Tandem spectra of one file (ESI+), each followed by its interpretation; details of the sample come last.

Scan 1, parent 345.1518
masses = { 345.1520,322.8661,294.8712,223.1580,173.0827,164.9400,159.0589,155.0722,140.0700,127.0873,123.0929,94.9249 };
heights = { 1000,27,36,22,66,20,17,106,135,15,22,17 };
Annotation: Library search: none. Formula: undetermined. Small ions: 127.0873 C6H11N2O+, 123.0929 C7H11N2+. Observed at 85 s.

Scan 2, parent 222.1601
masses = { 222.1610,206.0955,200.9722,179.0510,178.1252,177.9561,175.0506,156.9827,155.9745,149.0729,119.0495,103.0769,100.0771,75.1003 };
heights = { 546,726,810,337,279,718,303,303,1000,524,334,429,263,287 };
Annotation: Likely formula C12H19N3O ([M+H]+, ion C12H20N3O+). Some main peaks are unassigned, so the spectrum may be mixed. Observed at 86 s.

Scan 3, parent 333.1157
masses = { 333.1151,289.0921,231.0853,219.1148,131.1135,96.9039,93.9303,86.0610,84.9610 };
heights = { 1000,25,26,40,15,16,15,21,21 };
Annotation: Tentative composition C12H22NaO9+. This scan alone may not settle the call. Observed at 86 s.

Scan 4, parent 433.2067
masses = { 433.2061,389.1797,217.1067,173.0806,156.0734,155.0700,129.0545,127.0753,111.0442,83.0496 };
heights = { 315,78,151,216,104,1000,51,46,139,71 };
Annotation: [M+H]+ of C20H32O10; best candidate, uncertain: 1,4,7,14,17,20-hexaoxacyclohexacosane-8,13,21,26-tetrone, O=C1CCCCC(=O)OCCOCCOC(=O)CCCCC(=O)OCCOCCO1. Confidence 0.67. Observed at 86 s.
Chance of each structure for C20H32O10 [M+H]+: 1,4,7,14,17,20-hexaoxacyclohexacosane-8,13,21,26-tetrone, O=C1CCCCC(=O)OCCOCCOC(=O)CCCCC(=O)OCCOCCO1, p=0.67; none of these, p=0.33

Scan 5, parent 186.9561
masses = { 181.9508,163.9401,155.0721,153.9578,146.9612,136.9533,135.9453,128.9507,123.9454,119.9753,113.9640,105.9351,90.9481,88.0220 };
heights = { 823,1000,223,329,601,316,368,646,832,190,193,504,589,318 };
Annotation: Reads as inorganic or metal-containing ion. Confidence 0.80. Observed at 87 s.

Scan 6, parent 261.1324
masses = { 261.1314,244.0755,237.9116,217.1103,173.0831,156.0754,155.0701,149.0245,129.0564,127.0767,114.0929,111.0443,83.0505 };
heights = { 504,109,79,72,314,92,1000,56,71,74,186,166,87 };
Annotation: Reads as magnesium adduct ion (MgC12H19N3O2+). Confidence 0.65. Observed at 87 s.

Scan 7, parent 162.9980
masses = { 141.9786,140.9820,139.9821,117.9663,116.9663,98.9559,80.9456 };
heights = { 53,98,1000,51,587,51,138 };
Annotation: Reads as inorganic or metal-containing ion. Confidence 0.80. Observed at 87 s.

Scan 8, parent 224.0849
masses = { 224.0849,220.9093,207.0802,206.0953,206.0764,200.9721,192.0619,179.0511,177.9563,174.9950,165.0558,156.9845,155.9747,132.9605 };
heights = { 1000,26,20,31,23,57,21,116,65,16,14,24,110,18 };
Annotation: Reads as calcium adduct ion (CaC8H21O2Cl+). Confidence 0.52. Observed at 87 s.

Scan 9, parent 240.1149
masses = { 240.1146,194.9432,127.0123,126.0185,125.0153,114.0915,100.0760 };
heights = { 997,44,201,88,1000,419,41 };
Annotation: Tentative composition C13H19ClNO+. Confidence 0.69. Observed at 88 s.

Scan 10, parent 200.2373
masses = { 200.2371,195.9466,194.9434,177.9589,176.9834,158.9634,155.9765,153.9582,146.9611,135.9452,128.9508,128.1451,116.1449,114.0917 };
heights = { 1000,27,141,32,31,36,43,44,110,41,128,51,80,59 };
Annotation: Tentative composition C13H30N+. This scan alone may not settle the call. Observed at 88 s.

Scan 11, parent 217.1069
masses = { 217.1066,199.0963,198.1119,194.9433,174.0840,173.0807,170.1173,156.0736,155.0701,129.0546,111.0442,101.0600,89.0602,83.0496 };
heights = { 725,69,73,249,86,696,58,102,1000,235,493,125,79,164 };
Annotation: [M+H]+ of C10H16O5; best candidate, uncertain: Lactone G (AA-DEG), O=C1CCCCC(=O)OCCOCCO1. Confidence 0.62. Observed at 89 s.
Chance of each structure for C10H16O5 [M+H]+: Lactone G (AA-DEG), O=C1CCCCC(=O)OCCOCCO1, p=0.62; none of these, p=0.38

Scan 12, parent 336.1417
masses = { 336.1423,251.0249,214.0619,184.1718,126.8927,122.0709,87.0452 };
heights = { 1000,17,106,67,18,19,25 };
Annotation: Tentative composition C16H19N5NaO2+. This scan alone may not settle the call. Confidence 0.71. Observed at 89 s.

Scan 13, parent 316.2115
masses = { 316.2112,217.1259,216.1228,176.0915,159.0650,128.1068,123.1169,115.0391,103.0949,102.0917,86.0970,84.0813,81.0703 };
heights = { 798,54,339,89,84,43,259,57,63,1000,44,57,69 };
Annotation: [M+H]+ of C16H29NO5; best candidate, uncertain: COC(=O)CCC(=O)OCCN1C(C)(C)CC(O)CC1(C)C. Confidence 0.62. Observed at 90 s.
Chance of each structure for C16H29NO5 [M+H]+: COC(=O)CCC(=O)OCCN1C(C)(C)CC(O)CC1(C)C, p=0.62; C=C(CC(=O)OC)OOCCN1C(C)(C)CC(O)CC1(C)C, p=0.07; COC(=O)CCC(=O)OCCN1C(C)(C)CCC(O)C1(C)C, p=0.05; none of these, p=0.26

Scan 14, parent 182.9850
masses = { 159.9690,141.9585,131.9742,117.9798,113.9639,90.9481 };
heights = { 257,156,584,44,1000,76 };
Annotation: Reads as inorganic or metal-containing ion. Confidence 0.80. Observed at 91 s.

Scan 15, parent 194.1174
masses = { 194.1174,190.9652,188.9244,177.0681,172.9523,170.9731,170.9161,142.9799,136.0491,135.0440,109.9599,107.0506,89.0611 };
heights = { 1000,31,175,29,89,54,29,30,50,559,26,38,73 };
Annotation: Ion formula C11H16NO2+; adduct and structure open. This scan alone may not settle the call. Confidence 0.97. Observed at 91 s.

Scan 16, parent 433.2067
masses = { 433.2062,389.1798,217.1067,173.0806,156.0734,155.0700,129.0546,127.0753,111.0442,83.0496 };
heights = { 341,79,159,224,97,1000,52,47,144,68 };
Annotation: [M+H]+ of C20H32O10; best candidate, uncertain: 1,4,7,14,17,20-hexaoxacyclohexacosane-8,13,21,26-tetrone, O=C1CCCCC(=O)OCCOCCOC(=O)CCCCC(=O)OCCOCCO1. Confidence 0.67. Observed at 91 s.
Chance of each structure for C20H32O10 [M+H]+: 1,4,7,14,17,20-hexaoxacyclohexacosane-8,13,21,26-tetrone, O=C1CCCCC(=O)OCCOCCOC(=O)CCCCC(=O)OCCOCCO1, p=0.67; none of these, p=0.33

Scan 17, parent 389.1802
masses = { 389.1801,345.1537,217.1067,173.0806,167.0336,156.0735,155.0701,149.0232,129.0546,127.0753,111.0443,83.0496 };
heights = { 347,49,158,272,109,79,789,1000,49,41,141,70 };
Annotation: [M+H]+ of C18H28O9; best candidate, uncertain: 1,4,7,14,17-pentaoxacyclotricosane-8,13,18,23-tetrone, O=C1CCCCC(=O)OCCOC(=O)CCCCC(=O)OCCOCCO1. Confidence 0.65. Observed at 92 s.
Chance of each structure for C18H28O9 [M+H]+: 1,4,7,14,17-pentaoxacyclotricosane-8,13,18,23-tetrone, O=C1CCCCC(=O)OCCOC(=O)CCCCC(=O)OCCOCCO1, p=0.65; none of these, p=0.35

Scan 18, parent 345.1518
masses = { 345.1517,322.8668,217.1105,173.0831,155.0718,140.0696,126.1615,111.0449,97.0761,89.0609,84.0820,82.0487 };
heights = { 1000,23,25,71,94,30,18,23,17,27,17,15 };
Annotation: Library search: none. Formula: undetermined. Small ions: 111.0449 C6H7O2+, 97.0761 C5H9N2+, 89.0609 C4H9O2+. Observed at 92 s.

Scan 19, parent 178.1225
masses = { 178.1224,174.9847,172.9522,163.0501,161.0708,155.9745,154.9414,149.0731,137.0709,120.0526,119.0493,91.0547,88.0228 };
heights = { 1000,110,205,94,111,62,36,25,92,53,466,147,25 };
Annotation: Ion formula C11H16NO+; adduct and structure open. This scan alone may not settle the call. Observed at 92 s.

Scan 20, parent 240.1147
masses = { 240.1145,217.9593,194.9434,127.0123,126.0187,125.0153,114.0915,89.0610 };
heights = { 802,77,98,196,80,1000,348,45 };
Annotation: Tentative composition C13H19ClNO+. Confidence 0.69. Observed at 94 s.

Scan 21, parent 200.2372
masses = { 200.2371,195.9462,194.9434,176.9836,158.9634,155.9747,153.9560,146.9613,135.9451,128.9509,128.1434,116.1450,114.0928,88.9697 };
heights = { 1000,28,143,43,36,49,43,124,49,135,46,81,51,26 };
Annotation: Tentative composition C13H30N+. This scan alone may not settle the call. Observed at 94 s.

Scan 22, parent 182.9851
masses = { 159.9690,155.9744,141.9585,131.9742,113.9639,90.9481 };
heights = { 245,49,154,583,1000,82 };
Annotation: Reads as inorganic or metal-containing ion. Confidence 0.80. Observed at 97 s.

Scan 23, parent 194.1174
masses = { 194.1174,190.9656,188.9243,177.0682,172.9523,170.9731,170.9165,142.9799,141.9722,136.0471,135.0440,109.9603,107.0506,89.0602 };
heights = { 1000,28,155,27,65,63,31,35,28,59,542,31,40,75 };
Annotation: Ion formula C11H16NO2+; adduct and structure open. This scan alone may not settle the call. Confidence 0.97. Observed at 97 s.

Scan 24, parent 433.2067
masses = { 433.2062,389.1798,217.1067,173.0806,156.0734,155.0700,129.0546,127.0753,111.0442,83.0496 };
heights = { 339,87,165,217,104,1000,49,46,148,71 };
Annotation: [M+H]+ of C20H32O10; best candidate, uncertain: 1,4,7,14,17,20-hexaoxacyclohexacosane-8,13,21,26-tetrone, O=C1CCCCC(=O)OCCOCCOC(=O)CCCCC(=O)OCCOCCO1. Confidence 0.67. Observed at 97 s.
Chance of each structure for C20H32O10 [M+H]+: 1,4,7,14,17,20-hexaoxacyclohexacosane-8,13,21,26-tetrone, O=C1CCCCC(=O)OCCOCCOC(=O)CCCCC(=O)OCCOCCO1, p=0.67; none of these, p=0.33

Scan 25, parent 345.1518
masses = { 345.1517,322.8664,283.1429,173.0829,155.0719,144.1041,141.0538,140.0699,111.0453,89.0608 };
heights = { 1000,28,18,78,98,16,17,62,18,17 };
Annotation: Tentative composition C14H26NaO8+. Another ion of the same compound would help confirm this. Observed at 99 s.

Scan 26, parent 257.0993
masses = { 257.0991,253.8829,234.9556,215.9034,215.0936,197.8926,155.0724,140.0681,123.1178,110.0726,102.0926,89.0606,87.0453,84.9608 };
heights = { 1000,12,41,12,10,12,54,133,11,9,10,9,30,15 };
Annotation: Ion formula C10H18NaO6+; adduct and structure open. Another ion of the same compound would help confirm this. Observed at 99 s.

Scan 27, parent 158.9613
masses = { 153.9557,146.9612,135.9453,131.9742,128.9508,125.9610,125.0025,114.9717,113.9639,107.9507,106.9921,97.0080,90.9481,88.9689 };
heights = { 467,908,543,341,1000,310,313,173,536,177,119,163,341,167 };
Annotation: Reads as inorganic or metal-containing ion. Confidence 0.80. Observed at 99 s.

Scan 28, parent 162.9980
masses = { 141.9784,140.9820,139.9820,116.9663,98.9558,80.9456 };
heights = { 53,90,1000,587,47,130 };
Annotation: Reads as inorganic or metal-containing ion. Confidence 0.80. Observed at 100 s.

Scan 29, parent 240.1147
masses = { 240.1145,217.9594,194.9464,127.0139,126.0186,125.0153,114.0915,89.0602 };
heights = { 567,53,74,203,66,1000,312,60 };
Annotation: Tentative composition C13H19ClNO+. Confidence 0.69. Observed at 100 s.

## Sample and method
Organism or sample type: Homo sapiens
Mass spectrometer: Q Exactive
Preparation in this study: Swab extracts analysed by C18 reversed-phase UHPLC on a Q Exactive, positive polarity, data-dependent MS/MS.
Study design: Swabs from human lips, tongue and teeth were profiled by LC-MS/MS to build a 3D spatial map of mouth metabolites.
Method: C18 RP-UHPLC, Q Exactive, positive mode
Material: mouth swab
Title: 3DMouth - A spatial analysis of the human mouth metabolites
Keywords: Human, Swab, Mouth, Teeth
